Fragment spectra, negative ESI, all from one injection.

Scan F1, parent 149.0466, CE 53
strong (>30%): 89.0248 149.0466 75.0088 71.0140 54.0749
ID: Best ion formula, uncertain: C6H5N4O-. Much of the strong signal is not assigned to this ion. Eluted at 324 s.

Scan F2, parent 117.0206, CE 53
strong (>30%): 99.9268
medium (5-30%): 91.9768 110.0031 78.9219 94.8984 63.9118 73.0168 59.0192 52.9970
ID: Likely inorganic or metal-containing ion. The spectrum may be mixed. Eluted at 20 s.

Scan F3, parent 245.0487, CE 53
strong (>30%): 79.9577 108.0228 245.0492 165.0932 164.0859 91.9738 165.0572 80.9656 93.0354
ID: Best ion formula, uncertain: C10H13O5S-. The call may need more than this one scan. Eluted at 108 s.
Peak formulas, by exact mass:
- 80.9656: HO3S-
- 93.0354: C6H5O-
- 108.0228: C6H4O2-•
- 165.0932: C10H13O2-
- 245.0492: precursor

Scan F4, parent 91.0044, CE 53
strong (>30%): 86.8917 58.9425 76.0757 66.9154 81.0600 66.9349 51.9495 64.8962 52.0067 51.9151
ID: Likely inorganic or metal-containing ion. Eluted at 314 s.

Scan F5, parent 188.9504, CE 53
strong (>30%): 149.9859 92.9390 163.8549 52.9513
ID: Likely inorganic or metal-containing ion. Eluted at 27 s.

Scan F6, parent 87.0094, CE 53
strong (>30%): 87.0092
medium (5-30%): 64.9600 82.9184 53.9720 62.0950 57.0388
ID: Likely inorganic or metal-containing ion. Eluted at 357 s.

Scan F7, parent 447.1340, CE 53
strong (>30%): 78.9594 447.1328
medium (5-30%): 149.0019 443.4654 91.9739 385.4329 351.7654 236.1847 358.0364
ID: Formula candidates: C21H29Cl2O6-, score 0.08. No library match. Eluted at 367 s.

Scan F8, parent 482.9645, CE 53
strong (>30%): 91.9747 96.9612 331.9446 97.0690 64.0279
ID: Likely inorganic or metal-containing ion. Eluted at 51 s.

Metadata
Organism: Rattus norvegicus
Instrument: Thermo Q Exactive Orbitrap
Dose: 15 mg/kg/day
Treatment: fluoxetine
Health: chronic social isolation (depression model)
Material: serum
Time: 3 weeks treatment
Sample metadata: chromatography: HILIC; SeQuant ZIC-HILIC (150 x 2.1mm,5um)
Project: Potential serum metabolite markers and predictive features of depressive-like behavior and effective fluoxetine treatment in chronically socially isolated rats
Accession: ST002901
